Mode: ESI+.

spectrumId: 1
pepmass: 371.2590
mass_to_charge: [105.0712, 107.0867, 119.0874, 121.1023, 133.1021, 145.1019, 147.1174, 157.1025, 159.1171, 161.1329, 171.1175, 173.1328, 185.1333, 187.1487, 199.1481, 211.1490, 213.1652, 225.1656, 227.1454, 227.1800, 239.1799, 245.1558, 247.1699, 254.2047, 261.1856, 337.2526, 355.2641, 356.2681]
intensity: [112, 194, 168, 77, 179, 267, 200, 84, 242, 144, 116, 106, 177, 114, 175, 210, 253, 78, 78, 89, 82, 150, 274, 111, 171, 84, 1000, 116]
label: ["C8H9+", "C8H11+", "C9H11+", "C9H13+", "C10H13+", "C11H13+", "C11H15+", "C12H13+", "C12H15+", "C12H17+", "C13H15+", "C13H17+", "C14H17+", "C14H19+", "C15H19+", "C16H19+", "C16H21+", "C17H21+", "C16H19O+", "C17H23+", "C18H23+", "C16H21O2+", "C16H23O2+", "C19H26+•", "C17H25O2+", null, null, null]
-> The ion is C24H35O3+. RT = 5.3 min

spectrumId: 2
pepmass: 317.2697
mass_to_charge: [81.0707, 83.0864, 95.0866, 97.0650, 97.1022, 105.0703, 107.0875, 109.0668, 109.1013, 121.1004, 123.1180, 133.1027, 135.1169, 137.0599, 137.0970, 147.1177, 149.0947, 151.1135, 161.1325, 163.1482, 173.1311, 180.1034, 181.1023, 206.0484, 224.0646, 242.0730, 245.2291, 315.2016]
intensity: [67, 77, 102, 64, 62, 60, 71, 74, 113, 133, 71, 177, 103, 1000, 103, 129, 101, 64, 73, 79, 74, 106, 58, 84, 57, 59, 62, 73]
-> Ion formula probably C18H37O4+. RT = 5.5 min

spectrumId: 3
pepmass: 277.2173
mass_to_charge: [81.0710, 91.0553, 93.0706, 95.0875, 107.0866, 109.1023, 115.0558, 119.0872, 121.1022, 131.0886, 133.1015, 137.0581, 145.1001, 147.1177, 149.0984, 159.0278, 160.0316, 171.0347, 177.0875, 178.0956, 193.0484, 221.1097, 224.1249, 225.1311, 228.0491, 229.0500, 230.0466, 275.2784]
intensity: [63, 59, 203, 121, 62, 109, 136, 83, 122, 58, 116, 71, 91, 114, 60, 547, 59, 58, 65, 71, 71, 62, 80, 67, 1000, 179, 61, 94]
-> Ion formula probably C18H29O2+. Some main peaks are unassigned, so the spectrum may be mixed. RT = 5.6 min

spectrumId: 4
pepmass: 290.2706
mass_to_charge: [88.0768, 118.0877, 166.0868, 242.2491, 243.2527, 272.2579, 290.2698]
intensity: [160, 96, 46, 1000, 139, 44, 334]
label: ["C4H10NO+", "C5H12NO2+", null, "C15H32NO+ loss of CH4O2", null, "C16H34NO2+ loss of H2O", "precursor"]
-> Ion C16H36NO3+, likely [M+H]+ of C16H35NO3; structure open. RT = 5.4 min.
Ranked candidates for C16H35NO3 [M+H]+: N,N-bis(2-hydroxyethyl)dodecan-1-amine oxide, CCCCCCCCCCCC[N+]([O-])(CCO)CCO 0.46 | not listed 0.54

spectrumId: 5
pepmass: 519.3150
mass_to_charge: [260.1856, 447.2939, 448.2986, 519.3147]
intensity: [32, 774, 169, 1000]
label: [null, "C21H44NaO8+ loss of C3H4O2", null, "precursor"]
-> Ion C24H48NaO10+, likely [M+Na]+ of C24H48O10; structure open. This ion alone may not settle the call. RT = 5.1 min

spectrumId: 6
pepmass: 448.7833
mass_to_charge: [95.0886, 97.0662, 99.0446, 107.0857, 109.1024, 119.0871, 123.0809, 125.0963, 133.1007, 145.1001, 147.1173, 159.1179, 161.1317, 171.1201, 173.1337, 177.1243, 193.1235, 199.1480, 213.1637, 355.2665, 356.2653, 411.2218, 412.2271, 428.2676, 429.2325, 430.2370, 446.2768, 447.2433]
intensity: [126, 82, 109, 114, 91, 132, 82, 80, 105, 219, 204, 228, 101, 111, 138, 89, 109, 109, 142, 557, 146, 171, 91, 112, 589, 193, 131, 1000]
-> Fragments with one fitting formula: 173.1337 C13H17+, 159.1179 C12H15+, 147.1173 C11H15+, 119.0871 C9H11+, 109.1024 C8H13+, 107.0857 C8H11+, 97.0662 C6H9O+. RT = 5.1 min

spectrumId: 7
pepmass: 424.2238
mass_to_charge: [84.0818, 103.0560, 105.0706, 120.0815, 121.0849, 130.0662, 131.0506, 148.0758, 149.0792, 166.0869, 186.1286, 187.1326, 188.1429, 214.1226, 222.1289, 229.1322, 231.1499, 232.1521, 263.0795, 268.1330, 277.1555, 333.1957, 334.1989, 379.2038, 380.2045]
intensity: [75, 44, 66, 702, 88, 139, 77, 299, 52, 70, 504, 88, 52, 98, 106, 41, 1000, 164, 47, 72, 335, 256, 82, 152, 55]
label: ["C5H10N+", "C8H7+", "C8H9+", "C8H10N+", null, "C9H8N+", "C9H7O+", "C9H10NO+", null, "C9H12NO2+", "C13H16N+", null, null, "C14H16NO+", "C16H16N+", null, "C14H19N2O+", null, null, "C17H18NO2+", "C15H21N2O3+", null, null, "C23H27N2O3+ loss of CH3NO", null]
-> Ion C24H30N3O4+, likely [M+H]+ of C24H29N3O4; structure open. Class: Carboxylic acids and derivatives. RT = 5.6 min

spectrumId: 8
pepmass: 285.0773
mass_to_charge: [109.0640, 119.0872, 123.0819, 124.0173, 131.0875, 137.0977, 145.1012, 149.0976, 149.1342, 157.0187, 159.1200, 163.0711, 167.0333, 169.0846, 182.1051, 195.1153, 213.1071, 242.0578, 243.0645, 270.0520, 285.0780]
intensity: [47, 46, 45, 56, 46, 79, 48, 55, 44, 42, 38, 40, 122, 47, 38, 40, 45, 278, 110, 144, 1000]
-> Tentatively Acacetin, COc1ccc(-c2cc(=O)c3c(O)cc(O)cc3o2)cc1 or a related isomer (C16H12O5, [M+H]+). RT = 5.4 min

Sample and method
Organism or sample type: Mus musculus
MS platform: maXis
Preparation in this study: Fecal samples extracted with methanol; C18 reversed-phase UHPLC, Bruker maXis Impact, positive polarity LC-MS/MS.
Extract: methanol
Method: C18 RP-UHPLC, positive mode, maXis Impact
Material: feces
Data set: SEED Mouse Fecal
Repository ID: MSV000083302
